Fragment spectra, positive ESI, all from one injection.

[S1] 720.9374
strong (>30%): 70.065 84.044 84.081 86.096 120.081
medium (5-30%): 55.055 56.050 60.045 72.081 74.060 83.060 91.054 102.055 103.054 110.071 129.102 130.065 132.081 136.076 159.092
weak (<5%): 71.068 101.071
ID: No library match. Formula: undetermined. Fragments with one fitting formula: 159.092 C10H11N2+, 136.076 C8H10NO+, 132.081 C9H10N+, 130.065 C9H8N+, 129.102 C6H13N2O+, 120.081 C8H10N+, 110.071 C5H8N3+, 103.054 C8H7+, 102.055 C4H8NO2+, 91.054 C7H7+, 86.096 C5H12N+, 84.081 C5H10N+, 84.044 C4H6NO+, 83.060 C4H7N2+, 74.060 C3H8NO+, 72.081 C4H10N+, 70.065 C4H8N+, 60.045 C2H6NO+, 56.050 C3H6N+, 55.055 C4H7+. Possible markers: 120.081 (phenylalanine immonium), 110.071 (histidine immonium), 86.096 (leucine or isoleucine immonium). Observed at 8.8 min.

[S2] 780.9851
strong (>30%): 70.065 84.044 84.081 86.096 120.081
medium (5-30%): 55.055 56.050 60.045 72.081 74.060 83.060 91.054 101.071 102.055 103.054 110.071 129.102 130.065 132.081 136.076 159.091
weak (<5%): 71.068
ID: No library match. Formula: undetermined. Fragments with one fitting formula: 159.091 C10H11N2+, 136.076 C8H10NO+, 132.081 C9H10N+, 130.065 C9H8N+, 129.102 C6H13N2O+, 120.081 C8H10N+, 110.071 C5H8N3+, 103.054 C8H7+, 102.055 C4H8NO2+, 101.071 C4H9N2O+, 91.054 C7H7+, 86.096 C5H12N+, 84.081 C5H10N+, 84.044 C4H6NO+, 83.060 C4H7N2+, 74.060 C3H8NO+, 72.081 C4H10N+, 70.065 C4H8N+, 60.045 C2H6NO+, 56.050 C3H6N+, 55.055 C4H7+. Possible markers: 120.081 (phenylalanine immonium), 110.071 (histidine immonium), 86.096 (leucine or isoleucine immonium). Observed at 8.8 min.

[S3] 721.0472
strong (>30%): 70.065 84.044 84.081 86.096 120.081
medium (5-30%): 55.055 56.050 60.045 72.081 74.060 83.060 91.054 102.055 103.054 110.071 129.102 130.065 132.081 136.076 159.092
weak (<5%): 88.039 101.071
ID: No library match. Formula: undetermined. Fragments with one fitting formula: 159.092 C10H11N2+, 136.076 C8H10NO+, 132.081 C9H10N+, 130.065 C9H8N+, 129.102 C6H13N2O+, 120.081 C8H10N+, 103.054 C8H7+, 102.055 C4H8NO2+, 91.054 C7H7+, 86.096 C5H12N+, 84.081 C5H10N+, 84.044 C4H6NO+, 83.060 C4H7N2+, 74.060 C3H8NO+, 72.081 C4H10N+, 70.065 C4H8N+, 60.045 C2H6NO+, 56.050 C3H6N+, 55.055 C4H7+. Possible markers: 120.081 (phenylalanine immonium), 86.096 (leucine or isoleucine immonium), 84.081 (lysine or pipecolate immonium). Observed at 8.8 min.

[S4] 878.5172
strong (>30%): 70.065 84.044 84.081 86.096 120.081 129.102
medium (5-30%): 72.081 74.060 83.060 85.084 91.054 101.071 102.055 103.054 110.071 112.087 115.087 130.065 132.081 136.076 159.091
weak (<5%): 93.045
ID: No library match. Formula: undetermined. Fragments with one fitting formula: 159.091 C10H11N2+, 136.076 C8H10NO+, 132.081 C9H10N+, 130.065 C9H8N+, 129.102 C6H13N2O+, 120.081 C8H10N+, 115.087 C5H11N2O+, 112.087 C5H10N3+, 110.071 C5H8N3+, 103.054 C8H7+, 102.055 C4H8NO2+, 101.071 C4H9N2O+, 91.054 C7H7+, 86.096 C5H12N+, 84.081 C5H10N+, 84.044 C4H6NO+, 83.060 C4H7N2+, 74.060 C3H8NO+, 72.081 C4H10N+, 70.065 C4H8N+. Possible markers: 120.081 (phenylalanine immonium), 110.071 (histidine immonium), 86.096 (leucine or isoleucine immonium). Observed at 8.9 min.

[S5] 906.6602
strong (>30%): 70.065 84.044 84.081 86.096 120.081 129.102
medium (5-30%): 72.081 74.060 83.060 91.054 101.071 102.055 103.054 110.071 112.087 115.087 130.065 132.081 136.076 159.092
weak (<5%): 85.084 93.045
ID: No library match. Formula: undetermined. Fragments with one fitting formula: 159.092 C10H11N2+, 136.076 C8H10NO+, 132.081 C9H10N+, 130.065 C9H8N+, 129.102 C6H13N2O+, 120.081 C8H10N+, 115.087 C5H11N2O+, 110.071 C5H8N3+, 103.054 C8H7+, 102.055 C4H8NO2+, 101.071 C4H9N2O+, 91.054 C7H7+, 86.096 C5H12N+, 84.081 C5H10N+, 84.044 C4H6NO+, 83.060 C4H7N2+, 74.060 C3H8NO+, 72.081 C4H10N+, 70.065 C4H8N+. Possible markers: 120.081 (phenylalanine immonium), 110.071 (histidine immonium), 86.096 (leucine or isoleucine immonium). Observed at 8.9 min.

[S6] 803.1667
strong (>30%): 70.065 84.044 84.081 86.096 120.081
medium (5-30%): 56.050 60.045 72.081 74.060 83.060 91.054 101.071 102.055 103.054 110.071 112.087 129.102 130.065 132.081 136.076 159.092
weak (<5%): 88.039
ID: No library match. Formula: undetermined. Fragments with one fitting formula: 159.092 C10H11N2+, 136.076 C8H10NO+, 132.081 C9H10N+, 130.065 C9H8N+, 129.102 C6H13N2O+, 120.081 C8H10N+, 112.087 C5H10N3+, 110.071 C5H8N3+, 103.054 C8H7+, 102.055 C4H8NO2+, 101.071 C4H9N2O+, 91.054 C7H7+, 86.096 C5H12N+, 84.081 C5H10N+, 84.044 C4H6NO+, 83.060 C4H7N2+, 74.060 C3H8NO+, 72.081 C4H10N+, 70.065 C4H8N+, 60.045 C2H6NO+, 56.050 C3H6N+. Possible markers: 120.081 (phenylalanine immonium), 110.071 (histidine immonium), 86.096 (leucine or isoleucine immonium). Observed at 8.9 min.

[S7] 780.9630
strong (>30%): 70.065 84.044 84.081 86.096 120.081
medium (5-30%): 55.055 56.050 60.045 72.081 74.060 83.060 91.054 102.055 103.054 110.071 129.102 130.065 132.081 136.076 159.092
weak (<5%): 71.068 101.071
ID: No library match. Formula: undetermined. Fragments with one fitting formula: 159.092 C10H11N2+, 136.076 C8H10NO+, 132.081 C9H10N+, 130.065 C9H8N+, 129.102 C6H13N2O+, 120.081 C8H10N+, 110.071 C5H8N3+, 103.054 C8H7+, 102.055 C4H8NO2+, 91.054 C7H7+, 86.096 C5H12N+, 84.081 C5H10N+, 84.044 C4H6NO+, 83.060 C4H7N2+, 74.060 C3H8NO+, 72.081 C4H10N+, 70.065 C4H8N+, 60.045 C2H6NO+, 56.050 C3H6N+, 55.055 C4H7+. Possible markers: 120.081 (phenylalanine immonium), 110.071 (histidine immonium), 86.096 (leucine or isoleucine immonium). Observed at 8.8 min.

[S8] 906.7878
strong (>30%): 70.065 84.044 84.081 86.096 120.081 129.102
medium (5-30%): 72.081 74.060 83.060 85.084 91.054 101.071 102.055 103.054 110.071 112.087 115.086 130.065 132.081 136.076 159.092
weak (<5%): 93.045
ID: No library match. Formula: undetermined. Fragments with one fitting formula: 159.092 C10H11N2+, 136.076 C8H10NO+, 132.081 C9H10N+, 130.065 C9H8N+, 129.102 C6H13N2O+, 120.081 C8H10N+, 115.086 C5H11N2O+, 112.087 C5H10N3+, 110.071 C5H8N3+, 103.054 C8H7+, 102.055 C4H8NO2+, 101.071 C4H9N2O+, 91.054 C7H7+, 86.096 C5H12N+, 84.081 C5H10N+, 84.044 C4H6NO+, 83.060 C4H7N2+, 74.060 C3H8NO+, 72.081 C4H10N+, 70.065 C4H8N+. Possible markers: 120.081 (phenylalanine immonium), 110.071 (histidine immonium), 86.096 (leucine or isoleucine immonium). Observed at 8.9 min.

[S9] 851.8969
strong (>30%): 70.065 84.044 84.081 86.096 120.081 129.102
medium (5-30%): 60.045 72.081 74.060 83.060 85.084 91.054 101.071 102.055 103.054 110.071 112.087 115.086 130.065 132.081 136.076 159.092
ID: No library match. Formula: undetermined. Fragments with one fitting formula: 159.092 C10H11N2+, 136.076 C8H10NO+, 132.081 C9H10N+, 130.065 C9H8N+, 129.102 C6H13N2O+, 120.081 C8H10N+, 115.086 C5H11N2O+, 112.087 C5H10N3+, 110.071 C5H8N3+, 103.054 C8H7+, 102.055 C4H8NO2+, 101.071 C4H9N2O+, 91.054 C7H7+, 86.096 C5H12N+, 84.081 C5H10N+, 84.044 C4H6NO+, 83.060 C4H7N2+, 74.060 C3H8NO+, 72.081 C4H10N+, 70.065 C4H8N+, 60.045 C2H6NO+. Possible markers: 120.081 (phenylalanine immonium), 110.071 (histidine immonium), 86.096 (leucine or isoleucine immonium). Observed at 8.9 min.

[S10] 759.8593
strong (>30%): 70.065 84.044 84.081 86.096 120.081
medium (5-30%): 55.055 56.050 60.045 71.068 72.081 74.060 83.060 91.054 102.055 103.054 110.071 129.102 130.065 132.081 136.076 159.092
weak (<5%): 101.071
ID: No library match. Formula: undetermined. Fragments with one fitting formula: 159.092 C10H11N2+, 136.076 C8H10NO+, 132.081 C9H10N+, 130.065 C9H8N+, 129.102 C6H13N2O+, 120.081 C8H10N+, 110.071 C5H8N3+, 103.054 C8H7+, 102.055 C4H8NO2+, 91.054 C7H7+, 86.096 C5H12N+, 84.081 C5H10N+, 84.044 C4H6NO+, 83.060 C4H7N2+, 74.060 C3H8NO+, 72.081 C4H10N+, 70.065 C4H8N+, 60.045 C2H6NO+, 56.050 C3H6N+, 55.055 C4H7+. Possible markers: 120.081 (phenylalanine immonium), 110.071 (histidine immonium), 86.096 (leucine or isoleucine immonium). Observed at 8.8 min.

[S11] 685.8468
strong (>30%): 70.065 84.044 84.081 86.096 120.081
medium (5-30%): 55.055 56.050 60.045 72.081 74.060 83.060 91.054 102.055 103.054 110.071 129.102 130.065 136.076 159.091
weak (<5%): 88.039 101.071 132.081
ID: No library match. Formula: undetermined. Fragments with one fitting formula: 159.091 C10H11N2+, 136.076 C8H10NO+, 130.065 C9H8N+, 129.102 C6H13N2O+, 120.081 C8H10N+, 110.071 C5H8N3+, 103.054 C8H7+, 102.055 C4H8NO2+, 91.054 C7H7+, 86.096 C5H12N+, 84.081 C5H10N+, 84.044 C4H6NO+, 83.060 C4H7N2+, 74.060 C3H8NO+, 72.081 C4H10N+, 70.065 C4H8N+, 60.045 C2H6NO+, 56.050 C3H6N+, 55.055 C4H7+. Possible markers: 120.081 (phenylalanine immonium), 110.071 (histidine immonium), 86.096 (leucine or isoleucine immonium). Observed at 8.9 min.

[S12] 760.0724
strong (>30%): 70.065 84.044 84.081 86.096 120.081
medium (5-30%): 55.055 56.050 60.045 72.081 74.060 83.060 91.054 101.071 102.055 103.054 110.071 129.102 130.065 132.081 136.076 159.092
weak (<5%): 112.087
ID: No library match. Formula: undetermined. Fragments with one fitting formula: 159.092 C10H11N2+, 136.076 C8H10NO+, 132.081 C9H10N+, 130.065 C9H8N+, 129.102 C6H13N2O+, 120.081 C8H10N+, 110.071 C5H8N3+, 103.054 C8H7+, 102.055 C4H8NO2+, 101.071 C4H9N2O+, 91.054 C7H7+, 86.096 C5H12N+, 84.081 C5H10N+, 84.044 C4H6NO+, 83.060 C4H7N2+, 74.060 C3H8NO+, 72.081 C4H10N+, 70.065 C4H8N+, 60.045 C2H6NO+, 56.050 C3H6N+, 55.055 C4H7+. Possible markers: 120.081 (phenylalanine immonium), 110.071 (histidine immonium), 86.096 (leucine or isoleucine immonium). Observed at 8.9 min.

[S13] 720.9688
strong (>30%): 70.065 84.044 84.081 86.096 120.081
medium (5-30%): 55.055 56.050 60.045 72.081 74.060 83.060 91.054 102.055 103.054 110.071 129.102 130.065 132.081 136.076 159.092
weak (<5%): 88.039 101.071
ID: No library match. Formula: undetermined. Fragments with one fitting formula: 159.092 C10H11N2+, 136.076 C8H10NO+, 132.081 C9H10N+, 130.065 C9H8N+, 129.102 C6H13N2O+, 120.081 C8H10N+, 110.071 C5H8N3+, 103.054 C8H7+, 102.055 C4H8NO2+, 91.054 C7H7+, 86.096 C5H12N+, 84.081 C5H10N+, 84.044 C4H6NO+, 83.060 C4H7N2+, 74.060 C3H8NO+, 72.081 C4H10N+, 70.065 C4H8N+, 60.045 C2H6NO+, 56.050 C3H6N+, 55.055 C4H7+. Possible markers: 120.081 (phenylalanine immonium), 110.071 (histidine immonium), 86.096 (leucine or isoleucine immonium). Observed at 8.8 min.

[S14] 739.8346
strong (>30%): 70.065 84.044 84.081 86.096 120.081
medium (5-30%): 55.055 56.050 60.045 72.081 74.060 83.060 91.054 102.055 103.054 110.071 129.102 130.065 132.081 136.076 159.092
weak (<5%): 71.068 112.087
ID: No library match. Formula: undetermined. Fragments with one fitting formula: 159.092 C10H11N2+, 136.076 C8H10NO+, 132.081 C9H10N+, 130.065 C9H8N+, 129.102 C6H13N2O+, 120.081 C8H10N+, 110.071 C5H8N3+, 103.054 C8H7+, 102.055 C4H8NO2+, 91.054 C7H7+, 86.096 C5H12N+, 84.081 C5H10N+, 84.044 C4H6NO+, 83.060 C4H7N2+, 74.060 C3H8NO+, 72.081 C4H10N+, 70.065 C4H8N+, 60.045 C2H6NO+, 56.050 C3H6N+, 55.055 C4H7+. Possible markers: 120.081 (phenylalanine immonium), 110.071 (histidine immonium), 86.096 (leucine or isoleucine immonium). Observed at 8.8 min.

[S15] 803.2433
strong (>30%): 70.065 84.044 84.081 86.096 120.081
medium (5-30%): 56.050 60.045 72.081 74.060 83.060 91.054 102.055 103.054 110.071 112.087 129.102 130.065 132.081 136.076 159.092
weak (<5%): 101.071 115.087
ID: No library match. Formula: undetermined. Fragments with one fitting formula: 159.092 C10H11N2+, 136.076 C8H10NO+, 132.081 C9H10N+, 130.065 C9H8N+, 129.102 C6H13N2O+, 120.081 C8H10N+, 112.087 C5H10N3+, 110.071 C5H8N3+, 103.054 C8H7+, 102.055 C4H8NO2+, 91.054 C7H7+, 86.096 C5H12N+, 84.081 C5H10N+, 84.044 C4H6NO+, 83.060 C4H7N2+, 74.060 C3H8NO+, 72.081 C4H10N+, 70.065 C4H8N+, 60.045 C2H6NO+, 56.050 C3H6N+. Possible markers: 120.081 (phenylalanine immonium), 110.071 (histidine immonium), 86.096 (leucine or isoleucine immonium). Observed at 8.8 min.

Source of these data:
Source: Homo sapiens
Acquired on: Q Exactive
Sample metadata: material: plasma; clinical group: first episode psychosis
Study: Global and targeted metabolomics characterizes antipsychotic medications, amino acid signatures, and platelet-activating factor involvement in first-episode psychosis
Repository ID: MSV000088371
